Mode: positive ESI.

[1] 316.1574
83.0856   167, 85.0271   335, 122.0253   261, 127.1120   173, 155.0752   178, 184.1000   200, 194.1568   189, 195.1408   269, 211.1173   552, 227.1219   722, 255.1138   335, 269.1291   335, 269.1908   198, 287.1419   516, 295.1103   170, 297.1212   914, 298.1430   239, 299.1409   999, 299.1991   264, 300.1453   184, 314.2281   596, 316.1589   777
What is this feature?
Fragments with one fitting formula: 83.0856 C6H11+. Observed at 4.5 min.

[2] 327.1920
86.0981   203 (C5H12N+), 107.0858   68 (C8H11+), 116.0698   999 (C5H10NO2+), 130.0510   241 (C5H8NO3+), 169.1039   78, 184.1357   105, 195.1784   110, 196.1328   131 (C11H18NO2+), 207.1355   83 (C8H19N2O4+), 217.9640   94, 223.1151   149, 223.1665   86 (C9H23N2O4+), 247.1719   89, 278.1163   86, 281.1115   94, 288.1121   74, 289.1138   218, 290.1166   107, 307.1899   140, 310.1489   81, 311.1711   119, 327.1939   331 (C16H27N2O5+ (precursor))
What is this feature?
Ion C16H27N2O5+, likely [M+H]+ of C16H26N2O5; structure open. A better scan would help confirm this. Observed at 4.6 min.

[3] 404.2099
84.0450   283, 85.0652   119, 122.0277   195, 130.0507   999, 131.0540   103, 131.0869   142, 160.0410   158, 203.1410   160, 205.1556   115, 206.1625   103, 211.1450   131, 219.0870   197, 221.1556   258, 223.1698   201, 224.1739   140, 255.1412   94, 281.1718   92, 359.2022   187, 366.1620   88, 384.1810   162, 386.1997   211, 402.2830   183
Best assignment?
Losses from the precursor: H2O to 386.1997. Fragments with one fitting formula: 84.0450 C4H6NO+. Observed at 4.4 min.

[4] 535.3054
106.0666   24 (C7H8N+), 126.0229   41 (C2H8NO3S+), 144.1030   28 (C7H14NO2+), 148.0033   31, 160.0437   151 (C6H10NO2S+), 249.1849   49 (C16H25O2+), 333.0896   32, 337.2509   36, 395.2612   26, 410.2897   107, 462.2676   82, 480.2782   59, 484.2451   36, 498.2882   54, 499.2943   26, 500.2190   28, 511.6805   41, 516.3030   48, 518.2274   27, 520.2664   24, 533.3093   30, 535.3043   999 (C25H47N2O8S+ (precursor))
Annotation?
Best ion formula, uncertain: C25H47N2O8S+. A better scan would help confirm this. Observed at 4.5 min.
Possible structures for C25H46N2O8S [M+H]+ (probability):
  13% C[N+](C)(C)CC(CC(=O)[O-])OC(=O)CCCCCCCC=CCCCCCC(=O)NCCS(=O)(=O)O (in silico)
  87% none of these

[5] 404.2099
81.0703   163 (C6H9+), 106.0677   154 (C4H12NS+), 121.1002   187 (C9H13+), 122.0279   306 (C3H8NO2S+), 123.0837   167, 130.0500   999 (C5H8NO3+), 143.0856   150 (C11H11+), 161.0947   141 (C11H13O+), 163.1537   239, 164.0385   395 (C5H10NO3S+), 171.0865   302, 193.1622   150, 203.1428   161 (C14H19O+), 219.0839   187, 221.1550   332, 223.1686   415 (C14H23O2+), 227.1657   141 (C13H23O3+), 239.1603   230, 254.1559   161, 359.1909   145 (C18H31O5S+ (CH3NO lost)), 402.2737   228, 404.2052   591 (C19H34NO6S+ (precursor))
Annotation?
Best ion formula, uncertain: C19H34NO6S+. Observed at 4.5 min.

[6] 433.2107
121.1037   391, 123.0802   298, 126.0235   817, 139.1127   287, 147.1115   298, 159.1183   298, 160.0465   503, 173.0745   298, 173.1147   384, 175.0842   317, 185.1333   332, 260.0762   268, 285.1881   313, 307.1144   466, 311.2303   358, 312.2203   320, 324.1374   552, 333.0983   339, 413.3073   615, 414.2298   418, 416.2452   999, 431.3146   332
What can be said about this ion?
Fragments with one fitting formula: 147.1115 C6H15N2O2+. Observed at 4.5 min.

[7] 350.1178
91.0566   167 (C4H11S+), 106.0688   201 (C4H12NS+), 107.0832   160 (C3H11N2O2+), 119.0833   182, 132.0440   224 (C8H6NO+), 133.0334   171 (C5H9O2S+), 135.1141   160, 160.0426   999 (C6H10NO2S+), 173.0742   156 (C7H13N2OS+), 173.0925   216 (C7H13N2O3+), 201.0642   216 (C11H9N2O2+), 225.1567   179, 227.1784   277, 245.1566   205, 259.0707   160 (C13H11N2O4+ (C3H9NS lost)), 284.1098   224, 285.1863   338, 288.1055   190, 304.1022   190, 331.1949   444, 333.0838   254, 350.1138   243 (C16H20N3O4S+ (precursor))
Which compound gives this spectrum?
[M+H]+ of C16H19N3O4S; a weak lead is Ampicillin, CC1(C)SC2C(NC(=O)C(N)c3ccccc3)C(=O)N2C1C(=O)O or something close to it. A better scan would help confirm this. Observed at 4.6 min.
Possible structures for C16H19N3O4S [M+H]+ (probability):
  53% Ampicillin, CC1(C)SC2C(NC(=O)C(N)c3ccccc3)C(=O)N2C1C(=O)O
  3% CC1(C)SC(=O)C(NC(=O)C(N)c2ccccc2)=CNC1C(=O)O
  3% Penicillin T, CC1(C)SC2C(NC(=O)Cc3ccc(N)cc3)C(=O)N2C1C(=O)O
  41% none of these

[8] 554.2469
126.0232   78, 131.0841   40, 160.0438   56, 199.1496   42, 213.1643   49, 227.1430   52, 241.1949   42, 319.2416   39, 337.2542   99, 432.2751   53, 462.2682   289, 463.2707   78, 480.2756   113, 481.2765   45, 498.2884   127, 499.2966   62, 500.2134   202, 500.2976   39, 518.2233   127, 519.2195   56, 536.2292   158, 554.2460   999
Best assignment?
Losses from the precursor: 2 H2O to 518.2233, 3 H2O to 500.2134. Observed at 4.5 min.

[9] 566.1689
86.0957   169 (C5H12N+), 128.0546   241, 143.0608   112 (C9H7N2+), 160.0429   235 (C6H10NO2S+), 174.0605   344, 189.0678   190, 191.0837   177, 217.0625   315, 235.0770   192, 259.0717   180, 304.1084   999, 305.1089   205, 333.0904   244, 334.1066   143, 337.2483   126, 462.2689   115, 516.1912   161 (C27H26N5O6+ (H2OS lost)), 522.1814   580 (C26H28N5O5S+ (CO2 lost)), 523.1744   194, 534.1929   126 (C27H28N5O7+ (S lost)), 563.3258   174, 566.1682   190 (C27H28N5O7S+ (precursor))
Which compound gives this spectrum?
Ion C27H28N5O7S+, likely [M+H]+ of C27H27N5O7S; structure open. A better scan would help confirm this. Observed at 4.6 min.

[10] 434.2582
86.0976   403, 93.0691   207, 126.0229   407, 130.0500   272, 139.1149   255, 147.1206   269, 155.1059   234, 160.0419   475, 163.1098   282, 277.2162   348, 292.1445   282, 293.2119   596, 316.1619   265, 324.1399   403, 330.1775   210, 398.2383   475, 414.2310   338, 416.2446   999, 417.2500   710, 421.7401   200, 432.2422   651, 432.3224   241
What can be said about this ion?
Losses from the precursor: H2O to 416.2446, 2 H2O to 398.2383. Fragments with one fitting formula: 86.0976 C5H12N+. Observed at 4.3 min.

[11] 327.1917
113.0960   52 (C7H13O+), 116.0708   999 (C5H10NO2+), 117.0755   128, 122.0284   52, 130.0510   151 (C5H8NO3+), 184.1327   56 (C10H18NO2+), 185.1395   62, 196.1332   175 (C11H18NO2+), 207.1434   79, 212.1245   78, 224.1207   69, 267.1007   57, 267.1775   89, 277.1112   60, 289.1174   108, 289.1826   72, 290.1227   68, 305.1329   56, 307.1952   58, 310.8443   61, 313.1254   53, 327.1882   100 (C16H27N2O5+ (precursor))
Which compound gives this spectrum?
Best ion formula, uncertain: C16H27N2O5+. Observed at 4.6 min.

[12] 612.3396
183.1493   391 (C10H19N2O+), 202.1203   268, 211.1461   200, 230.1216   429, 287.1406   339, 326.2030   268 (C11H28N5O6+), 337.2525   189 (C24H33O+), 462.2636   485, 463.2723   219, 469.2771   341, 480.2782   169, 497.2775   999 (C27H37N4O5+), 498.2846   198, 534.1983   202, 570.2114   169, 572.2137   576, 573.2357   179, 574.2134   179, 588.2260   248, 590.2233   165, 591.2191   187, 612.3431   668 (C32H46N5O7+ (precursor))
What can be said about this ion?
Ion C32H46N5O7+, likely [M+H]+ of C32H45N5O7; structure open. A better scan would help confirm this. Observed at 4.5 min.

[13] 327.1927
116.0710   999 (C5H10NO2+), 117.0752   123, 130.0514   462 (C5H8NO3+), 145.0741   103, 160.0442   167, 182.1030   113 (C6H16NO5+), 184.1258   113, 220.0359   100, 253.1980   128, 254.1162   167, 260.0983   126, 281.9626   123, 286.1453   105, 288.1116   154, 289.1729   162 (C13H25N2O5+ (C3H2 lost)), 290.1125   164, 291.1992   113, 308.2074   118, 309.2086   110, 325.0604   128, 325.1174   113, 325.1995   149
What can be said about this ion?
Ion C16H27N2O5+, likely [M+H]+ of C16H26N2O5; structure open. A better scan would help confirm this. Observed at 4.6 min.

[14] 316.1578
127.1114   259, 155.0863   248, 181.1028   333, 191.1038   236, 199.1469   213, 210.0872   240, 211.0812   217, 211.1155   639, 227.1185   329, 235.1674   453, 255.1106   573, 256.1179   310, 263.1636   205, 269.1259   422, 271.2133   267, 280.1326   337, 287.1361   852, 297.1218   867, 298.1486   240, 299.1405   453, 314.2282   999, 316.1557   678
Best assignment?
Losses from the precursor: H2O to 298.1486. Observed at 4.5 min.

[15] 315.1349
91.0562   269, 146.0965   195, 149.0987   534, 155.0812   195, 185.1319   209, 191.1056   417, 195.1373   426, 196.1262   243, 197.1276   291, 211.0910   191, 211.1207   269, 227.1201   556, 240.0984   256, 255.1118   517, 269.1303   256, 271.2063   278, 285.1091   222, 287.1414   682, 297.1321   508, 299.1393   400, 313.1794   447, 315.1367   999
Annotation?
Best ion formula, uncertain: C17H19N2O4+. A better scan would help confirm this. Observed at 4.6 min.

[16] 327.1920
81.0692   66 (C6H9+), 110.0742   68, 111.0454   87 (C6H7O2+), 116.0711   999 (C5H10NO2+), 117.0714   108 (C9H9+), 130.0519   116, 137.0609   77 (C8H9O2+), 160.0488   66, 184.1302   185, 185.1396   83, 195.1166   83 (C15H15+), 196.1336   354 (C11H18NO2+), 203.1387   69 (C9H19N2O3+), 207.1392   105 (C13H19O2+), 239.1989   77 (C15H27O2+ (CN2O3 lost)), 261.1907   107, 265.1581   77, 289.1251   78, 289.1822   93, 291.1945   169, 298.1222   90, 327.1941   145 (C16H27N2O5+ (precursor))
Best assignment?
Ion C16H27N2O5+, likely [M+H]+ of C16H26N2O5; structure open. A better scan would help confirm this. Observed at 4.6 min.

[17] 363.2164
97.0652   58 (C6H9O+), 121.0650   255 (C8H9O+), 121.1010   86 (C9H13+), 123.0823   64, 129.0742   86, 147.0790   56 (C10H11O+), 147.1174   86 (C11H15+), 157.0993   54, 160.0443   98, 189.1223   57, 267.1726   64 (C19H23O+ (C2H8O4 lost)), 269.1909   69 (C19H25O+ (C2H6O4 lost)), 281.1914   147 (C20H25O+ (CH6O4 lost)), 299.1988   74 (C20H27O2+ (CH2O2 + H2O lost)), 309.1856   102 (C21H25O2+ (3 H2O lost)), 327.2009   66, 343.1823   78, 345.2060   186 (C21H29O4+ (H2O lost)), 346.2089   86, 347.1819   80 (C20H27O5+ (CH4 lost)), 361.1978   97, 363.2157   999 (C21H31O5+ (precursor))
Which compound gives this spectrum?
[M+H]+ of C21H30O5; a weak lead is Hydrocortisone, CC12CCC(=O)C=C1CCC1C2C(O)CC2(C)C1CCC2(O)C(=O)CO or something close to it. Observed at 4.3 min.
Possible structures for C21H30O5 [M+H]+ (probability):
  34% Hydrocortisone, CC12CCC(=O)C=C1CCC1C2C(O)CC2(C)C1CCC2(O)C(=O)CO
  18% 18-hydroxycorticosterone, CC12CCC(=O)C=C1CCC1C2C(O)CC2(CO)C(C(=O)CO)CCC12
  5% 17,19,21-Trihydroxypregn-4-ene-3,20-dione, CC12CCC3C(CCC4=CC(=O)CCC43CO)C1CCC2(O)C(=O)CO
  4% CC12CCC(=O)C=C1CCC1C2C(O)CC2(C)C1CCC21OC1(O)CO
  3% CC12CCC(=O)C=C1CCC1C2C(O)CC2(C)C1CCCC2(O)C(=O)O
  36% none of these

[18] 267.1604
86.0984   58, 126.0217   91, 127.0226   54, 138.0643   56, 149.0929   74, 156.1192   51, 160.0514   76, 165.0899   261 (C10H13O2+), 175.0980   58 (C8H15O4+ (C7H8 lost)), 177.1312   78, 180.0993   54, 183.0554   60, 185.1240   58, 203.1448   999 (C14H19O+ (CH2O2 + H2O lost)), 204.1449   89, 221.1080   54, 221.8210   100, 231.1251   56, 235.9920   69, 249.1483   194 (C15H21O3+ (H2O lost)), 258.0930   114, 259.1292   62
Annotation?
Best ion formula, uncertain: C15H23O4+. Observed at 4.5 min.

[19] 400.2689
86.0941   73, 109.1028   67 (C8H13+), 119.0848   87 (C9H11+), 121.0637   88 (C8H9O+), 122.0305   73, 130.0505   630 (C5H8NO3+), 137.0991   132, 146.0973   73 (C10H12N+), 147.1154   60 (C11H15+), 162.0230   64, 163.1510   105, 164.0376   125, 193.1619   68, 203.1420   108 (C14H19O+), 221.1548   214 (C14H21O2+), 233.1492   65, 239.1677   184, 277.1253   73, 344.1180   106, 398.1901   65, 398.2538   60, 400.2693   999 (C21H38NO6+ (precursor))
Annotation?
Best ion formula, uncertain: C21H38NO6+. Observed at 4.6 min.

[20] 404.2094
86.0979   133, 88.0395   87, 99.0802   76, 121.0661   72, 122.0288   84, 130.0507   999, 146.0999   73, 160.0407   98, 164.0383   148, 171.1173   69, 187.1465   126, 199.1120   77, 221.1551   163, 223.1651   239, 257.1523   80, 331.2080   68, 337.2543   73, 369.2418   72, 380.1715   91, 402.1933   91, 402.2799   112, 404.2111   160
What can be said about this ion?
Fragments with one fitting formula: 88.0395 C3H6NO2+, 86.0979 C5H12N+. Ranked ion formulas (unconfirmed): C22H31ClN3O2+ (score 0.09, explains 76%). Observed at 4.3 min.

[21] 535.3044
126.0214   102 (C2H8NO3S+), 147.1155   54 (C11H15+), 148.0043   140, 160.0439   90 (C6H10NO2S+), 199.1514   45 (C12H23S+), 204.0862   43, 213.1643   60 (C16H21+), 249.1854   51 (C16H25O2+), 337.2541   102, 409.3041   71 (C23H41N2O4+), 410.2944   188, 411.2896   82, 413.2634   76, 462.2684   184, 463.2719   113 (C23H43O7S+ (C2H4N2O lost)), 480.2827   98, 484.2487   50, 498.2851   125, 499.2952   50, 516.2988   68, 520.2701   66, 535.3068   999 (C25H47N2O8S+ (precursor))
Which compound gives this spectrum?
Best ion formula, uncertain: C25H47N2O8S+. A better scan would help confirm this. Observed at 4.6 min.
Possible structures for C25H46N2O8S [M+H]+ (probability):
  13% C[N+](C)(C)CC(CC(=O)[O-])OC(=O)CCCCCCCC=CCCCCCC(=O)NCCS(=O)(=O)O (in silico)
  87% none of these

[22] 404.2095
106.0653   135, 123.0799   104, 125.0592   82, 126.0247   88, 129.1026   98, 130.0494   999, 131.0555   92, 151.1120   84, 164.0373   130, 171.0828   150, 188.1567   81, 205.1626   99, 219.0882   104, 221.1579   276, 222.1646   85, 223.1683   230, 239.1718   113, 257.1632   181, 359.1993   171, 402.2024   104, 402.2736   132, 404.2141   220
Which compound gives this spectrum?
Unassigned. Observed at 4.5 min.

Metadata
Species: Mus musculus
Mass spectrometer: maXis
Sample metadata: antibiotics: ampicillin, vancomycin, neomycin, metronidazole; health: NASH, obesity, HCC,CD8KO, ABX; extract: ethanol-water (9:1); material: feces; genotype: Cd8a knockout; method: reverse phase C18, ESI positive, maXis Impact HD; treatment: high-fat diet; strain: C57Bl/6; time: 11 months
Data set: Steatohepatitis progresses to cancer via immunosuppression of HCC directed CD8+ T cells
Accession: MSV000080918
